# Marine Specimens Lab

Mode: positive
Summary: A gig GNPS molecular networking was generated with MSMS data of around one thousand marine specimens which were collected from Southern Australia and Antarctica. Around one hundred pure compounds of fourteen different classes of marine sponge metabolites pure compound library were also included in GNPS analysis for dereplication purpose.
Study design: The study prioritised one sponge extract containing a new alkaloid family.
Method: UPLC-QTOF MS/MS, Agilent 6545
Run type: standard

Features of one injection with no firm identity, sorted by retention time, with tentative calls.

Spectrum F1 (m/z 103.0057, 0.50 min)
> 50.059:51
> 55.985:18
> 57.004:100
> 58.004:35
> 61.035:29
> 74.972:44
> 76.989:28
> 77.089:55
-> Likely inorganic or metal-containing ion. A better scan would help confirm this. Estimated probability 0.78.

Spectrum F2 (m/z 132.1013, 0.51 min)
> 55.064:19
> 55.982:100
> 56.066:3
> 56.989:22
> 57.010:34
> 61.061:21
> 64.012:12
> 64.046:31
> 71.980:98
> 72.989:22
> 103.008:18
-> Ion formula C6H14NO2+; adduct and structure open. Much of the strong signal is not assigned to this ion.

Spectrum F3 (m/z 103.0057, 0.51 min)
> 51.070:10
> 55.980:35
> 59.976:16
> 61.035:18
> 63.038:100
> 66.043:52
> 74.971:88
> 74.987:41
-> Likely inorganic or metal-containing ion. A better scan would help confirm this. Estimated probability 0.78.

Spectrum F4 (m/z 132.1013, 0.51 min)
> 54.939:4
> 55.934:8
> 56.941:15
> 57.935:4
> 58.065:100 = C3H8N+ (loss of C3H6O2)
> 59.068:8
> 71.931:7
> 72.936:20
> 79.020:3
> 81.968:3
> 84.944:3
> 88.907:4
> 102.913:4
> 119.073:3
-> C6H14NO2+; most likely C6H13NO2 as [M+H]+. No structure assigned. Likely class: Carboxylic acids and derivatives. Estimated probability 0.71.

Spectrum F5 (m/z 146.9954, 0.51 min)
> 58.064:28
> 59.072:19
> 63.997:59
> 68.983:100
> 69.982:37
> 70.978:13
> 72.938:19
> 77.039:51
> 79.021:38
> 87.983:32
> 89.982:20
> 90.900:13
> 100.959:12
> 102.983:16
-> Likely inorganic or metal-containing ion. A better scan would help confirm this. Estimated probability 0.78.

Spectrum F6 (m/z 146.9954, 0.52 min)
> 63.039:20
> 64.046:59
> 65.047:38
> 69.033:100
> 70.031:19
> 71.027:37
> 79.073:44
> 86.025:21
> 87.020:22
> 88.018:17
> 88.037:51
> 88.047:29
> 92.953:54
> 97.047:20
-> Likely inorganic or metal-containing ion. A better scan would help confirm this. Estimated probability 0.78.

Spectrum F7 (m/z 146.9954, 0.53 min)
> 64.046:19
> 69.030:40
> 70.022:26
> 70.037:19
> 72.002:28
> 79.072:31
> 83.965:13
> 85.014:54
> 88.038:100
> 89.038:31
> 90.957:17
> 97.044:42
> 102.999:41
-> Likely inorganic or metal-containing ion. A better scan would help confirm this. Estimated probability 0.74.

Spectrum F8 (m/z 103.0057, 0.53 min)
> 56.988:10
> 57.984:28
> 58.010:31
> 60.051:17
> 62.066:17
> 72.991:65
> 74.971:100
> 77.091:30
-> Likely inorganic or metal-containing ion. A better scan would help confirm this. Estimated probability 0.77.

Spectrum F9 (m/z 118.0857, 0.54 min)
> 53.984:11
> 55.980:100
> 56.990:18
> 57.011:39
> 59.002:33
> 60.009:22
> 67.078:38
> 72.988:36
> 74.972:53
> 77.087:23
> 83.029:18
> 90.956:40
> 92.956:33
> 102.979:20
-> Best ion formula, uncertain: C5H12NO2+. Much of the strong signal is not assigned to this ion.

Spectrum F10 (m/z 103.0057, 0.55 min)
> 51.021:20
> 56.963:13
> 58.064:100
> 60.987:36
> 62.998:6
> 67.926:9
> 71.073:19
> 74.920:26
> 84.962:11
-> Likely inorganic or metal-containing ion. A better scan would help confirm this. Estimated probability 0.77.

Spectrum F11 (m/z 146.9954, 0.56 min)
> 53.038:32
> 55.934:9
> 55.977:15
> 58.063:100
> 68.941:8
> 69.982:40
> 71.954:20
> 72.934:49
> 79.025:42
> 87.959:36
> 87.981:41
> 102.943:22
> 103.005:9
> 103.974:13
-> Likely inorganic or metal-containing ion. A better scan would help confirm this. Estimated probability 0.78.

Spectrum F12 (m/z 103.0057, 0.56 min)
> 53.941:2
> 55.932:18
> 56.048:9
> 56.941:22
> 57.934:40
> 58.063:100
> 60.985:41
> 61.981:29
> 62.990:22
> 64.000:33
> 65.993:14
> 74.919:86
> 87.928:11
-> Likely inorganic or metal-containing ion. A better scan would help confirm this. Estimated probability 0.77.

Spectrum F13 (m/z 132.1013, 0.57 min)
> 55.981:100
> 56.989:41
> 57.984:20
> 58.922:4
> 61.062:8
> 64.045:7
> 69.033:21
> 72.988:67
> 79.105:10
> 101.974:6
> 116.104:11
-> Ion formula C6H14NO2+; adduct and structure open. Much of the strong signal is not assigned to this ion.

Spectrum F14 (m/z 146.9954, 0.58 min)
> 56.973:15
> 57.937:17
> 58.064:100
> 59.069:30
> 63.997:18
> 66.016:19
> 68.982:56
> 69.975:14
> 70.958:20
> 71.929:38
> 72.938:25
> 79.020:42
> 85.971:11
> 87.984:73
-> Likely inorganic or metal-containing ion. A better scan would help confirm this. Estimated probability 0.78.

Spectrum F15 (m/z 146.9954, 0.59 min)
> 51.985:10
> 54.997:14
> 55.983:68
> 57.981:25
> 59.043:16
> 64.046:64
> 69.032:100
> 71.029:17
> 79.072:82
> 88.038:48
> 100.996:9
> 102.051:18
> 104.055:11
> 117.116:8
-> Best ion formula, uncertain: C4H4ClN2O2+. A better scan would help confirm this. Much of the strong signal is not assigned to this ion.

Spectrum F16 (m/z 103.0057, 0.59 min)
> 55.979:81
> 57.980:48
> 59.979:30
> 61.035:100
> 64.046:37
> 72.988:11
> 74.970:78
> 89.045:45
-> Likely inorganic or metal-containing ion. A better scan would help confirm this. Estimated probability 0.78.

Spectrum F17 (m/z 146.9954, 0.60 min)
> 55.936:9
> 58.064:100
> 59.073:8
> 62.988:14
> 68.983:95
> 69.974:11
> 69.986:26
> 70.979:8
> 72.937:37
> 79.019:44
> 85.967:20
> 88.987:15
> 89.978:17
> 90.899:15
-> Likely inorganic or metal-containing ion. Estimated probability 0.80.

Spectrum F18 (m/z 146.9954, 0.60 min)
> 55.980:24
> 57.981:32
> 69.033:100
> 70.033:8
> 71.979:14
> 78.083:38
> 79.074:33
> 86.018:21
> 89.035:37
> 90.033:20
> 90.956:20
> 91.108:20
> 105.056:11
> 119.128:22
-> Best ion formula, uncertain: C4H4ClN2O2+. A better scan would help confirm this. Much of the strong signal is not assigned to this ion.

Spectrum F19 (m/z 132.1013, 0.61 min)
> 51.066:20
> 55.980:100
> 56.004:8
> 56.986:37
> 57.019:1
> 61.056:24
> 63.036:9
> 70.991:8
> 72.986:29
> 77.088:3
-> Ion formula C6H14NO2+; adduct and structure open. Much of the strong signal is not assigned to this ion.

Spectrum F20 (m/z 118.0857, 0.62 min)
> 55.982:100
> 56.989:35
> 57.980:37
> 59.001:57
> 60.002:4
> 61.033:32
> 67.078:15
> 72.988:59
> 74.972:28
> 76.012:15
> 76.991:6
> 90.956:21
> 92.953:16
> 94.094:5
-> Ion formula C5H12NO2+; adduct and structure open. Much of the strong signal is not assigned to this ion.

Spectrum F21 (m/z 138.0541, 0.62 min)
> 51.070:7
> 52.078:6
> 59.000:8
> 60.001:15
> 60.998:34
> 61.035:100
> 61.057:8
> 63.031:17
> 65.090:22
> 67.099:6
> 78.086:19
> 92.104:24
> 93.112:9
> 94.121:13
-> Ion formula C7H8NO2+; adduct and structure open. A better scan would help confirm this. Much of the strong signal is not assigned to this ion.

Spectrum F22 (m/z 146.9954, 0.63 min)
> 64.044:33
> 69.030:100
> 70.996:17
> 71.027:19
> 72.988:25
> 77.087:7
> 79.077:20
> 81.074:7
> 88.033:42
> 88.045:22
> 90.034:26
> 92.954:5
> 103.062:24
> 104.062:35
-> Best ion formula, uncertain: C4H4ClN2O2+. A better scan would help confirm this. Much of the strong signal is not assigned to this ion.

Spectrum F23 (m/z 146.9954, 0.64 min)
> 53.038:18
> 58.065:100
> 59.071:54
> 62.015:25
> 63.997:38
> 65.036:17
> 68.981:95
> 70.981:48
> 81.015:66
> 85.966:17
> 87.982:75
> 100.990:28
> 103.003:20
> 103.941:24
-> Likely inorganic or metal-containing ion. A better scan would help confirm this. Estimated probability 0.78.

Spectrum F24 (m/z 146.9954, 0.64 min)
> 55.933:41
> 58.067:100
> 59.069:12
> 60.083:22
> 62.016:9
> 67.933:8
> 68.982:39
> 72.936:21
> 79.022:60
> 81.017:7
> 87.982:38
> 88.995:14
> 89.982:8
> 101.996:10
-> Likely inorganic or metal-containing ion. Estimated probability 0.80.

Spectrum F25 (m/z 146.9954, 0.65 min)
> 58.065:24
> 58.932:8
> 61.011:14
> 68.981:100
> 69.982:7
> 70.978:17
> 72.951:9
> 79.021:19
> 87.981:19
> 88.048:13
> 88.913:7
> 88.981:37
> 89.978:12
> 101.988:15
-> Likely inorganic or metal-containing ion. Estimated probability 0.80.

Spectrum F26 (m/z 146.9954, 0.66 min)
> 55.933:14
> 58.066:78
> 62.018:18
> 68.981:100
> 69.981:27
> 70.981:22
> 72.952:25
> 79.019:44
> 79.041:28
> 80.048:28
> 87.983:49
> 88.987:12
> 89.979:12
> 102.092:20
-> Likely inorganic or metal-containing ion. A better scan would help confirm this. Estimated probability 0.78.

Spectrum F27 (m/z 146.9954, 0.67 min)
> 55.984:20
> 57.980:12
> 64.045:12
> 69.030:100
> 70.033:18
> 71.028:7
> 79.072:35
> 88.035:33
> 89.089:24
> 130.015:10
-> Best ion formula, uncertain: C4H4ClN2O2+. A better scan would help confirm this. Much of the strong signal is not assigned to this ion.

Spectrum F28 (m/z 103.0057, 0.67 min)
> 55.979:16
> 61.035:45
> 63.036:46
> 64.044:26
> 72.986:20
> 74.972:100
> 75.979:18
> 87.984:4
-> Likely inorganic or metal-containing ion. A better scan would help confirm this. Estimated probability 0.78.

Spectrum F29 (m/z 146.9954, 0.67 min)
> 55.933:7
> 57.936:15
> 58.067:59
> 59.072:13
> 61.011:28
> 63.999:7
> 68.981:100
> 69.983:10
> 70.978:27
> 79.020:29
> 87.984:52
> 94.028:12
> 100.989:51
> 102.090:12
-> Likely inorganic or metal-containing ion. A better scan would help confirm this. Estimated probability 0.78.
